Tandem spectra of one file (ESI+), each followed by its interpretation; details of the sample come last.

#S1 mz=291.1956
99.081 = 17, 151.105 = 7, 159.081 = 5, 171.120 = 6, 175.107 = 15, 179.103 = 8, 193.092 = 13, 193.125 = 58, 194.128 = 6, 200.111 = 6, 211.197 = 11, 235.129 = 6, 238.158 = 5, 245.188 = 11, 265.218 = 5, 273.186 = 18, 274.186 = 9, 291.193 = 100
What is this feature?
Ion formula probably C18H27O3+. RT = 321 s

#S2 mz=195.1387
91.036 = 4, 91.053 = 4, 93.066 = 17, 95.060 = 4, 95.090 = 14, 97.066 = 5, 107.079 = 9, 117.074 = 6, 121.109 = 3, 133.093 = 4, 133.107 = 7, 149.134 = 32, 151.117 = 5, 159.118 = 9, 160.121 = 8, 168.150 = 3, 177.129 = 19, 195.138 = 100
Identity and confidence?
Ion formula probably C12H19O2+. RT = 321 s

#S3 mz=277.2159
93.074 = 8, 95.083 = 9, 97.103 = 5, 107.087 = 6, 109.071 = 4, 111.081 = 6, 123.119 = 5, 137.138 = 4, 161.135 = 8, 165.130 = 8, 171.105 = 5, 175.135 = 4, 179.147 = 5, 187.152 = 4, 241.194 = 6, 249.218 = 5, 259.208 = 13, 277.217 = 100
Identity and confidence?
Composition C18H29O2+; not identified further. RT = 322 s

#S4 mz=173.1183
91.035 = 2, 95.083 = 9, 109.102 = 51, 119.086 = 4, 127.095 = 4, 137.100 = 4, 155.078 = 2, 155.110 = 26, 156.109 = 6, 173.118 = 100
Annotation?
Ion C9H17O3+, likely [M+H]+ of C9H16O3; structure open. This scan alone may not settle the call. Confidence 0.79. RT = 323 s.
Assigned peaks: 173.118: C9H17O3+ (precursor); 119.086: C9H11+ loss of 3 H2O; 109.102: C8H13+ loss of CH2O2 + H2O

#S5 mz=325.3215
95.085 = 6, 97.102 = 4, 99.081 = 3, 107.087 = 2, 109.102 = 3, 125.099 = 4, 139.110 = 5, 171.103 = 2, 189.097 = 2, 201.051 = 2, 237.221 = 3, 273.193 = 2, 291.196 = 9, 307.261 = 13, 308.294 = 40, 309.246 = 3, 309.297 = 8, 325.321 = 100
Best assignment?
Ion C20H41N2O+, likely [M+H]+ of C20H40N2O; structure open. Confidence 0.85. RT = 324 s.
Assigned peaks: 325.321: C20H41N2O+ (precursor); 308.294: C20H38NO+ loss of NH3; 237.221: C16H29O+ loss of C4H12N2; 139.110: C9H15O+; 109.102: C8H13+; 107.087: C8H11+; 99.081: C6H11O+; 97.102: C7H13+; 95.085: C7H11+

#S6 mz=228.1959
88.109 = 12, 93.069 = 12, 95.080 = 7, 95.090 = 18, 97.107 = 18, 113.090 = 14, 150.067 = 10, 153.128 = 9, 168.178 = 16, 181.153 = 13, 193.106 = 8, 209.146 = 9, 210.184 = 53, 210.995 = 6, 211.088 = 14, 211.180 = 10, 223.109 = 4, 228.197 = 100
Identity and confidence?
Ion formula probably C13H26NO2+. RT = 324 s

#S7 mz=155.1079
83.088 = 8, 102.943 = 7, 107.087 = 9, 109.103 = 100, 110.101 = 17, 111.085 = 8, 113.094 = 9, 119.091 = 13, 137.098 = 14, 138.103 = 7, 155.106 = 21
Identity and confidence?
Ion C9H15O2+, likely [M+H]+ of C9H14O2; structure open. Confidence 0.75. RT = 324 s.
Assigned peaks: 155.106: C9H15O2+ (precursor); 109.103: C8H13+ loss of CH2O2; 107.087: C8H11+ loss of CH4O2

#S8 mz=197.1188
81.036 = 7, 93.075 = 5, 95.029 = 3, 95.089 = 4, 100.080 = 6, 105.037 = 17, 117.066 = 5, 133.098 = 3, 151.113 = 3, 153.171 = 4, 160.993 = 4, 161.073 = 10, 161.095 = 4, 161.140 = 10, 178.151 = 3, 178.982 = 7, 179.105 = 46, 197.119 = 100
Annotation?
Composition C11H17O3+; not identified further. This scan alone may not settle the call. RT = 326 s

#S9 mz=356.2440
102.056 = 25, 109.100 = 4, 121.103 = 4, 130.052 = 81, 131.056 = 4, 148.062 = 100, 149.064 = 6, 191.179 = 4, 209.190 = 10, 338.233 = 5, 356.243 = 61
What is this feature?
Tentatively the lipid FA 14:1 amide of glutamic acid (C19H33NO5, [M+H]+). Confidence 0.66. RT = 327 s.
Assigned peaks: 356.243: C19H34NO5+ (precursor); 338.233: C19H32NO4+ loss of H2O; 209.190: C14H25O+; 191.179: C14H23+; 148.062: C5H10NO4+; 102.056: C4H8NO2+

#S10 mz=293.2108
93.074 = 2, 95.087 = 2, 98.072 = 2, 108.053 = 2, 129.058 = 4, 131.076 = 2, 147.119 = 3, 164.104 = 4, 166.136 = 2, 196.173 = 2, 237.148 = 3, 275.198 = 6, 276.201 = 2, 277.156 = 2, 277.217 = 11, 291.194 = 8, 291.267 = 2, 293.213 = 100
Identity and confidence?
Ion formula probably C18H29O3+. RT = 331 s

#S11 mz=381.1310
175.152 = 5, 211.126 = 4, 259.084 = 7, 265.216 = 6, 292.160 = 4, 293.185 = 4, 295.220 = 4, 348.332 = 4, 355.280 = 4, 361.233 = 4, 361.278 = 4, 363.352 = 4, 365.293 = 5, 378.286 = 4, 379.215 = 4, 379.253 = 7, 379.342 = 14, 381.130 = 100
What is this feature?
Ion formula probably C20H22NaO6+. Another ion of the same compound would help confirm this. RT = 331 s

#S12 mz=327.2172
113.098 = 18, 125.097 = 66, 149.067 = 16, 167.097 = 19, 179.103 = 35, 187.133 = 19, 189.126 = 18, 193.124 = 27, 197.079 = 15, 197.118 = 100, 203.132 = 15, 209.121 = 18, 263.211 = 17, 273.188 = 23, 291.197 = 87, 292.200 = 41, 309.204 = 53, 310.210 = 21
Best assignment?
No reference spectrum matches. Formula: undetermined. Mass differences fit 2 H2O to 291.197, 3 H2O to 273.188. RT = 332 s

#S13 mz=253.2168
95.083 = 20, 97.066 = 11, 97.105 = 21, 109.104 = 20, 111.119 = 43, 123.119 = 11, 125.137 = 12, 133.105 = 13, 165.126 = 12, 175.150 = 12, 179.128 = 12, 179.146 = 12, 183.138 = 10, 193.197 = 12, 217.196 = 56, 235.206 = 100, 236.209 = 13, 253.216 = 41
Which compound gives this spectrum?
Composition C16H29O2+; not identified further. This scan alone may not settle the call. Confidence 0.98. RT = 332 s.
Assigned peaks: 253.216: C16H29O2+ (precursor); 235.206: C16H27O+ loss of H2O; 217.196: C16H25+ loss of 2 H2O; 193.197: C14H25+ loss of C2H4O2; 183.138: C11H19O2+ loss of C5H10; 175.150: C13H19+ loss of C3H10O2; 165.126: C11H17O+ loss of C5H12O; 97.066: C6H9O+

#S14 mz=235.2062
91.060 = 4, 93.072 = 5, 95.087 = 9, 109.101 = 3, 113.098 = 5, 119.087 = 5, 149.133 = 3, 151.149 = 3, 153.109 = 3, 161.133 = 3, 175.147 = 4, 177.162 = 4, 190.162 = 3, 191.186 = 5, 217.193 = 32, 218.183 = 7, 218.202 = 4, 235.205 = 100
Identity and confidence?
Ion formula probably C16H27O+. Confidence 0.84. RT = 334 s.
Assigned peaks: 235.205: C16H27O+ (precursor); 217.193: C16H25+ loss of H2O; 175.147: C13H19+ loss of C3H8O; 161.133: C12H17+ loss of C4H10O; 151.149: C11H19+ loss of C5H8O; 149.133: C11H17+ loss of C5H10O; 119.087: C9H11+; 109.101: C8H13+; 95.087: C7H11+

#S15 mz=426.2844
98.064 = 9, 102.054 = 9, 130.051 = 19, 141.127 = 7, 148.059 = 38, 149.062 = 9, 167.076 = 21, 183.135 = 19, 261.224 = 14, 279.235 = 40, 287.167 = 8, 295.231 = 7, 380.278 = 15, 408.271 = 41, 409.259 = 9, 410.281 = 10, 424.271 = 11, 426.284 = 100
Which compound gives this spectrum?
Ion C23H40NO6+, likely [M+H]+ of C23H39NO6; structure open. Confidence 0.79. RT = 334 s.
Assigned peaks: 426.284: C23H40NO6+ (precursor); 409.259: C23H37O6+ loss of NH3; 408.271: C23H38NO5+ loss of H2O; 380.278: C22H38NO4+ loss of CH2O2; 279.235: C18H31O2+; 261.224: C18H29O+; 148.059: C5H10NO4+; 141.127: C9H17O+; 130.051: C5H8NO3+; 102.054: C4H8NO2+

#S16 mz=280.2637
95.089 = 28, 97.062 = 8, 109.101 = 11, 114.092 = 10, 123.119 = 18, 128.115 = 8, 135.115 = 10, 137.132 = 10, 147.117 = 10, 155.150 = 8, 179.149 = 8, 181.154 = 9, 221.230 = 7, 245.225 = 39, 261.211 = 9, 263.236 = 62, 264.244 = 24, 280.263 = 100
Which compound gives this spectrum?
Ion formula probably C18H34NO+. Confidence 0.87. RT = 335 s.
Assigned peaks: 280.263: C18H34NO+ (precursor); 263.236: C18H31O+ loss of NH3; 245.225: C18H29+ loss of H2O + NH3; 147.117: C11H15+; 137.132: C10H17+; 135.115: C10H15+; 123.119: C9H15+; 114.092: C6H12NO+; 109.101: C8H13+

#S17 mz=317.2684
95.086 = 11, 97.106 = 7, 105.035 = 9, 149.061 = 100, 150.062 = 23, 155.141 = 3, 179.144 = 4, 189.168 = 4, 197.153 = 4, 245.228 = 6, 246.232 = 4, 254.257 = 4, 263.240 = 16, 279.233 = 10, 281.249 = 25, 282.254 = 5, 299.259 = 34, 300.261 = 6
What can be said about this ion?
Ion C18H37O4+, likely [M+H]+ of C18H36O4; structure open. RT = 336 s

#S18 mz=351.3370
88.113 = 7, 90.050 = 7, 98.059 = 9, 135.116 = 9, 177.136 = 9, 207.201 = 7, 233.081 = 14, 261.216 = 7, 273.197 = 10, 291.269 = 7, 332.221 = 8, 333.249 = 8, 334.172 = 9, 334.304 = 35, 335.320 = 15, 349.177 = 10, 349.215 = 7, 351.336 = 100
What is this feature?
Composition C22H43N2O+; not identified further. This scan alone may not settle the call. RT = 338 s

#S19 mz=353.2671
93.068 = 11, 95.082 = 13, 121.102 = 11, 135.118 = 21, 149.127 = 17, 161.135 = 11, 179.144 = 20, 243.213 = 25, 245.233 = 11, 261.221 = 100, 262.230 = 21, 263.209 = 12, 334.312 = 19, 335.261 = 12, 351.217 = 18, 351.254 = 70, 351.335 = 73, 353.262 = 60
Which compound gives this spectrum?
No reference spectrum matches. Formula: undetermined. Fragments with one fitting formula: 149.127 C6H17N2O2+, 135.118 C10H15+, 121.102 C9H13+. RT = 341 s

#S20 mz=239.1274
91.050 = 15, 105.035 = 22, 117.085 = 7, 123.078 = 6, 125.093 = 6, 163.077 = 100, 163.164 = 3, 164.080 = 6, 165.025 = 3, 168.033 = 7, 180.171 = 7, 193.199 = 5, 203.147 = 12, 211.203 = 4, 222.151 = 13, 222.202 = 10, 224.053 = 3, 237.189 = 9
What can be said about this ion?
Ion C13H19O4+, likely [M+H]+ of C13H18O4; structure open. Confidence 0.81. RT = 341 s.
Assigned peaks: 163.077: C10H11O2+ loss of C3H8O2; 105.035: C7H5O+

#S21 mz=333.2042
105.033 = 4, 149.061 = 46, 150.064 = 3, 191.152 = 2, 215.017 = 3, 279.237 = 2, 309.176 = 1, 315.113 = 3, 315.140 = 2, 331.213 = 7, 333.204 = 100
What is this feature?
Ion formula probably C20H29O4+. This scan alone may not settle the call. Confidence 0.77. RT = 342 s.
Assigned peaks: 333.204: C20H29O4+ (precursor); 149.061: C9H9O2+; 105.033: C7H5O+

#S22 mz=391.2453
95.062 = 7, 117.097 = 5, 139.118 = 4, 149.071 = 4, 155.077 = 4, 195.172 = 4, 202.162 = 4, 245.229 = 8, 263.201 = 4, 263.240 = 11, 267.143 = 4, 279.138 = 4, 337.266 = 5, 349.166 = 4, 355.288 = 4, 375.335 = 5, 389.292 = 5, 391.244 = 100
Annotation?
Ion formula probably C23H35O5+. This scan alone may not settle the call. RT = 342 s

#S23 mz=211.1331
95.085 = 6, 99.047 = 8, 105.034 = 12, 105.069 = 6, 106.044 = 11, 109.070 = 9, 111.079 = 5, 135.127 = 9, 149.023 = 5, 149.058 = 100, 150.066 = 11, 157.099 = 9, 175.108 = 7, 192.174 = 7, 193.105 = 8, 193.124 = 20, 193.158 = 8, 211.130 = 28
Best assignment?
Ion formula probably C12H19O3+. Confidence 0.81. RT = 342 s.
Assigned peaks: 193.124: C12H17O2+ loss of H2O; 149.058: C9H9O2+ loss of C3H10O; 111.079: C7H11O+; 105.069: C8H9+; 105.034: C7H5O+; 95.085: C7H11+

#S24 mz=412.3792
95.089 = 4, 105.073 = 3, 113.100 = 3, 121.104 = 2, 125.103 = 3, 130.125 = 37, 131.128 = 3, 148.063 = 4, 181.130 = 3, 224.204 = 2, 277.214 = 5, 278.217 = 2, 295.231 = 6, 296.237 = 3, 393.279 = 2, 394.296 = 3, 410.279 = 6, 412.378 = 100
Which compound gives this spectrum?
Ion formula probably C25H50NO3+. This scan alone may not settle the call. RT = 344 s

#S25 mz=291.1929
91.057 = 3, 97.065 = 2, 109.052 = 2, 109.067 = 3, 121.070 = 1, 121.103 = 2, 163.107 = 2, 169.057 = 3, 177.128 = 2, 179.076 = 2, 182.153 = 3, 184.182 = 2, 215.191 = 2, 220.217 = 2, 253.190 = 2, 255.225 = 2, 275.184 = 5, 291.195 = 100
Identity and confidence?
Ion formula probably C18H27O3+. This scan alone may not settle the call. RT = 345 s

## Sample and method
Organism or sample type: Homo sapiens
Acquired on: maXis
Sample: material: skin swab; extract: 80% methanol; method: reverse phase C18, positive ESI, maXis II; treatment: decomposition of donor body outdoors; clinical group: deceased
Data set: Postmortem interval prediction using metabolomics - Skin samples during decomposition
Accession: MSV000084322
